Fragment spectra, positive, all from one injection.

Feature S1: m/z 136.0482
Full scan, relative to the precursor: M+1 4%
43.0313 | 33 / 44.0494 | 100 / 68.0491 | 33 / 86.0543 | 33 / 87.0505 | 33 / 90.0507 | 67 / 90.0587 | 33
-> Composition C4H7N3NaO+; not identified further. Another ion of the same compound would help confirm this. Much of the strong signal is not assigned to this ion. RT = 335 s

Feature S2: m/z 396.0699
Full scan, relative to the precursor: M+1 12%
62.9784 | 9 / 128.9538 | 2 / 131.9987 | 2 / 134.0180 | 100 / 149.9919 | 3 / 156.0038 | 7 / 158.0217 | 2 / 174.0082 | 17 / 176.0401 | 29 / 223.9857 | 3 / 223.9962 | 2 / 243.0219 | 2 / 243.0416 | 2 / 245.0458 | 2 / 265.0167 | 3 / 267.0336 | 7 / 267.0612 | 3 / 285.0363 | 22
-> Candidate ion formulas, none certain: C12H18N3O10S+ (98% of fragment height). RT = 334 s

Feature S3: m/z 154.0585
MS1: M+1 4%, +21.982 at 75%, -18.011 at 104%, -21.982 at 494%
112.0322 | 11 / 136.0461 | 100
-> Composition C4H9N3NaO2+; not identified further. A better scan would help confirm this. RT = 335 s

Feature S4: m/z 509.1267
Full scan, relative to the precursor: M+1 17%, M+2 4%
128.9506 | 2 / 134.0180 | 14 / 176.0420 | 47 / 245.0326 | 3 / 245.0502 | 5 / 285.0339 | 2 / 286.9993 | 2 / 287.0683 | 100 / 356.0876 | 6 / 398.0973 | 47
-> Candidate ion formulas, none certain: C17H26N4O12P+ (96% of fragment height). RT = 334 s

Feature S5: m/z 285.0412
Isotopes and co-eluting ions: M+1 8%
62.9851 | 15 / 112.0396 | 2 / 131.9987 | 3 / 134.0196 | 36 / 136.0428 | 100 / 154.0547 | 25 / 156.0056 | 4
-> Unknown. RT = 334 s

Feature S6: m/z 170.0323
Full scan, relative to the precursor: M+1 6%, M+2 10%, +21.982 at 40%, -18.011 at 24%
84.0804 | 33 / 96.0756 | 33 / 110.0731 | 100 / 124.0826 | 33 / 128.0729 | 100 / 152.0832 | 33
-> Composition C4H9KN3O2+; not identified further. Another ion of the same compound would help confirm this. RT = 335 s

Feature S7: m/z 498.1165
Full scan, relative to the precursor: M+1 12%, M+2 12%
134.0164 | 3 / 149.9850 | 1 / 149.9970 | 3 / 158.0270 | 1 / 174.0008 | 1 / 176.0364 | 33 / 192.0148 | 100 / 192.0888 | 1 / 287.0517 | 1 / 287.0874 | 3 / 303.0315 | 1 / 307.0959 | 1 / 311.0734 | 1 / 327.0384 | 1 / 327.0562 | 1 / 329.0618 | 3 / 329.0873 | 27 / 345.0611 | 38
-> Candidate ion formulas, none certain: C20H24N3O10S+ (100% of fragment height). RT = 335 s

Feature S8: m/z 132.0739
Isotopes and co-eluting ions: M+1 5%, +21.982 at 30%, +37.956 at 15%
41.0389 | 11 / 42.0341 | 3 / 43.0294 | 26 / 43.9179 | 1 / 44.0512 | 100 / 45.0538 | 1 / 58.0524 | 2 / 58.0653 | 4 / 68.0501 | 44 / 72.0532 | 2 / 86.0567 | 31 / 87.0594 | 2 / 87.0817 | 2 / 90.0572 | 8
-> No confident match or formula. RT = 333 s

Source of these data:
Species: Homo sapiens
Acquired on: ABI Sciex 6600 TripleTOF
Strain: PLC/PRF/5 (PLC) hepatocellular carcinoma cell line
Material: Cultured cells
Genotype: circLARP2 knockout
Run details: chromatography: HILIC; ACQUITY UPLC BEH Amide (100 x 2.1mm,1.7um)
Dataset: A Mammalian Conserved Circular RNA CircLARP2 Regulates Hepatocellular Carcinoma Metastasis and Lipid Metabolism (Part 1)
